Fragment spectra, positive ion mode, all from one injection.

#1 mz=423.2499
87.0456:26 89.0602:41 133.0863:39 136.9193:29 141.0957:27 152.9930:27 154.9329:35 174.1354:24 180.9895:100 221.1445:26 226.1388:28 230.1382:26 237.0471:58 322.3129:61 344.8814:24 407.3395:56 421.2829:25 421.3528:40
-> Ion formula probably C20H40O7P+. Much of the strong signal is not assigned to this ion. Elutes at 7.0 min.

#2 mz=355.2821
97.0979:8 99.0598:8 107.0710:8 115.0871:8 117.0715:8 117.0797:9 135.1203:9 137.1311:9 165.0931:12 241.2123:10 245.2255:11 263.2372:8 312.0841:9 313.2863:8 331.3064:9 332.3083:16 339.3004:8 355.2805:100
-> Ion formula probably C21H39O4+. This scan alone may not settle the call. Elutes at 7.0 min.

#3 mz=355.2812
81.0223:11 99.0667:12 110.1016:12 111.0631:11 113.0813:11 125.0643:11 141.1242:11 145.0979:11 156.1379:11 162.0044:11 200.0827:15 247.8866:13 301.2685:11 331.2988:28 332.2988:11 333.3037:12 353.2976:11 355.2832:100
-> Ion formula probably C21H39O4+. This scan alone may not settle the call. Much of the strong signal is not assigned to this ion. Elutes at 7.0 min.

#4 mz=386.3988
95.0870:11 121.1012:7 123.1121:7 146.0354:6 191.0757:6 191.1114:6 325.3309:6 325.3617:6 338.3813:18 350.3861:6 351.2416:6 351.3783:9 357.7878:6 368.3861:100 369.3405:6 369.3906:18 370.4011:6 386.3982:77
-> Ion formula probably C24H52NO2+. Confidence 0.85. Elutes at 7.3 min.
Fragment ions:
m/z 386.3982 precursor
m/z 368.3861 C24H50NO+ (loss of H2O)
m/z 121.1012 C9H13+

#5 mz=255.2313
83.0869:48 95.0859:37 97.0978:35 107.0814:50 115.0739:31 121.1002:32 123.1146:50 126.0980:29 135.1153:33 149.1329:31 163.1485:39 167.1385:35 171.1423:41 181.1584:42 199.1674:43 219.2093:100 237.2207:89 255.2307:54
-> The ion is C16H31O2+. Elutes at 7.3 min.

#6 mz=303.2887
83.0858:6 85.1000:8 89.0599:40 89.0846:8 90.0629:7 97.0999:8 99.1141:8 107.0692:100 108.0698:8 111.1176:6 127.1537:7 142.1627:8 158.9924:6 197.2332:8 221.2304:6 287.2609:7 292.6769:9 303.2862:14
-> Ion formula probably C18H39O3+. This scan alone may not settle the call. Confidence 0.79. Elutes at 7.6 min.
Fragment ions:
m/z 303.2862 precursor
m/z 111.1176 C8H15+ (loss of C10H24O3)
m/z 107.0692 C4H11O3+ (loss of C14H28)
m/z 97.0999 C7H13+
m/z 85.1000 C6H13+
m/z 83.0858 C6H11+

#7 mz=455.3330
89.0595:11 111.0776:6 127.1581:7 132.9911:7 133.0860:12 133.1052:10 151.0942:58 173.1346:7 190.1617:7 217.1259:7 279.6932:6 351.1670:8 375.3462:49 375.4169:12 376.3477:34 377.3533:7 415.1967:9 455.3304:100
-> By mass alone: 133.0860 C6H13O3+, 89.0595 C4H9O2+. Commonly read as 133.0860 (polyethylene glycol unit), 89.0595 (polyethylene glycol unit), though other structures fit. Elutes at 7.8 min.

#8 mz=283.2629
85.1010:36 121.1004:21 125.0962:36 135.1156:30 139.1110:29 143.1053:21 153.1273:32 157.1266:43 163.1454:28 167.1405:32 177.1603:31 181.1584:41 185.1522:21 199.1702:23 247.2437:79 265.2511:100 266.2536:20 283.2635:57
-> Tentatively the lipid FA 18:1 (C18H34O2, [M+H]+). Elutes at 7.9 min.

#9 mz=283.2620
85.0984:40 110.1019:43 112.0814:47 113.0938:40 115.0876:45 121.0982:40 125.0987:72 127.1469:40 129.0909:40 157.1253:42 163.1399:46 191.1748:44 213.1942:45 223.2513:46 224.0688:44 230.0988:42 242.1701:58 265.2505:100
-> The ion is C18H35O2+. Much of the strong signal is not assigned to this ion. Elutes at 8.0 min.

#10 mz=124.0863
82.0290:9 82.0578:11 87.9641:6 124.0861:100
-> Likely formula C6H9N3 ([M+H]+, ion C6H10N3+). Elutes at 8.7 min.

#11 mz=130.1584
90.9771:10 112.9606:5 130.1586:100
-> Ion formula probably C8H20N+. This scan alone may not settle the call. Elutes at 8.7 min.

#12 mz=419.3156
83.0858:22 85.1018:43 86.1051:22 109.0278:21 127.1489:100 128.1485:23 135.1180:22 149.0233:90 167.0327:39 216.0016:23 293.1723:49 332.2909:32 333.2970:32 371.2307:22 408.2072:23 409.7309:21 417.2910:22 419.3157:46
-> Ion formula probably C26H43O4+. Elutes at 8.8 min.

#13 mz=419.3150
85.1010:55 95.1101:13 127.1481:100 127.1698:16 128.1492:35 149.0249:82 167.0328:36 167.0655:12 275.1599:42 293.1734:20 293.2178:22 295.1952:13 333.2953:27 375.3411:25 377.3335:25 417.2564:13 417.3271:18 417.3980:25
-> The ion is C26H43O4+. Much of the strong signal is not assigned to this ion. Elutes at 8.8 min.

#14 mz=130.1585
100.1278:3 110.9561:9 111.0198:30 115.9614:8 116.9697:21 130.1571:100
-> Ion formula probably C8H20N+. Elutes at 8.9 min.

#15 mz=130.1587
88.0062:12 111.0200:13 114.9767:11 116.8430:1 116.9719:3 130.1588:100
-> Ion formula probably C8H20N+. Elutes at 8.9 min.

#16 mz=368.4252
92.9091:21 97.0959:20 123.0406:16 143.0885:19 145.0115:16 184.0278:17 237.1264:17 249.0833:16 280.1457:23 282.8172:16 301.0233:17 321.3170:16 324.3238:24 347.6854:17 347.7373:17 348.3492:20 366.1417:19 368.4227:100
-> Ion formula probably C25H54N+. This scan alone may not settle the call. Much of the strong signal is not assigned to this ion. Elutes at 9.0 min.

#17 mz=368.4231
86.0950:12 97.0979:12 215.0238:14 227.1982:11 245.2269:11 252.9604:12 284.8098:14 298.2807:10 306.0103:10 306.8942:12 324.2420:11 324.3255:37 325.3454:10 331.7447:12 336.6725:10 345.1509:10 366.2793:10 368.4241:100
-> Ion formula probably C25H54N+. Much of the strong signal is not assigned to this ion. Elutes at 9.0 min.

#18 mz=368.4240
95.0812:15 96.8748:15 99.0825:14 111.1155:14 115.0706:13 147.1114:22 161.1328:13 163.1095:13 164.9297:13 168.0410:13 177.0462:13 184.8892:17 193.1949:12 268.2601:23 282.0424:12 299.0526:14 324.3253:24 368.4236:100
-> Ion formula probably C25H54N+. Much of the strong signal is not assigned to this ion. Elutes at 9.0 min.

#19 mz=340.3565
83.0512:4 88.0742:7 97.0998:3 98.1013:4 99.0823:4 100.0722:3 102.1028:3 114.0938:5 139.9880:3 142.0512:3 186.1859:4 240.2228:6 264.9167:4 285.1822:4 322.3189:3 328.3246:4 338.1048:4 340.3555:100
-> Ion formula probably C22H46NO+. Elutes at 9.1 min.

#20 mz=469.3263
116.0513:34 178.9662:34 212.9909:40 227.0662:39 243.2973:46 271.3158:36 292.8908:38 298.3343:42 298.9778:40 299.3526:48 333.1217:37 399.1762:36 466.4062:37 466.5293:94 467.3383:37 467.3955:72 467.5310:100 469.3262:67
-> The ion is C28H46NaO4+. Another ion of the same compound would help confirm this. Much of the strong signal is not assigned to this ion. Elutes at 9.3 min.

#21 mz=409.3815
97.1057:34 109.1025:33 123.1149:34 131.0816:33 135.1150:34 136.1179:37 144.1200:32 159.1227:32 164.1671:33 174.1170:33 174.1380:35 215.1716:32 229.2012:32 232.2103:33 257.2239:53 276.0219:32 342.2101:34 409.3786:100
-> Ion formula probably C30H49+. Much of the strong signal is not assigned to this ion. Elutes at 9.4 min.

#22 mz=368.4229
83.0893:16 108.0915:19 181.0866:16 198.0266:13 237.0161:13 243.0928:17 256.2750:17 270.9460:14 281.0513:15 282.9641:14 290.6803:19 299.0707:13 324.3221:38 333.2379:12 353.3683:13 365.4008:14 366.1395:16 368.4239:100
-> Ion formula probably C25H54N+. This scan alone may not settle the call. Much of the strong signal is not assigned to this ion. Elutes at 9.4 min.

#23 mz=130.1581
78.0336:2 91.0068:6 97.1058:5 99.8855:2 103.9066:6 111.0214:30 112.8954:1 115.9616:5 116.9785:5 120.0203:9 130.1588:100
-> Ion formula probably C8H20N+. This scan alone may not settle the call. Elutes at 9.4 min.

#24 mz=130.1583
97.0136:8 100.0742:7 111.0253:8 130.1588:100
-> Ion formula probably C8H20N+. Elutes at 9.5 min.

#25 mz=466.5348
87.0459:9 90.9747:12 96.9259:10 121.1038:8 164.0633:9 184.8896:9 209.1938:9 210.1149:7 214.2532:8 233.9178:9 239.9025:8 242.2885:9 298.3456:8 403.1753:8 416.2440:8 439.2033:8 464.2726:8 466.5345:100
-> Ion formula probably C32H68N+. This scan alone may not settle the call. Elutes at 9.5 min.

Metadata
Organism or sample type: Homo sapiens
MS platform: maXis
Study design: Forensic study of skin chemistry from swabs of volunteers' hands (fingers and palm) and of their personal objects such as phones, keys and wallets. Samples come from many healthy volunteers, analysed by LC-MS/MS.
Preparation in this study: Moist swabs (50% ethanol) extracted in ethanol-water 1:1; reverse phase C18 LC, positive electrospray on a maXis Impact HD QTOF; amitriptyline as internal standard.
Extract: ethanol-water (1:1)
Clinical group: healthy
Material: skin swab, index finger
Method: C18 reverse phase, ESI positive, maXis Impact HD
Project: Forensic study, swabs of hands and objects, 80 volunteers.
Tags: Forensic, Objects, Human habitat, Hands, Skin, Swab
Repository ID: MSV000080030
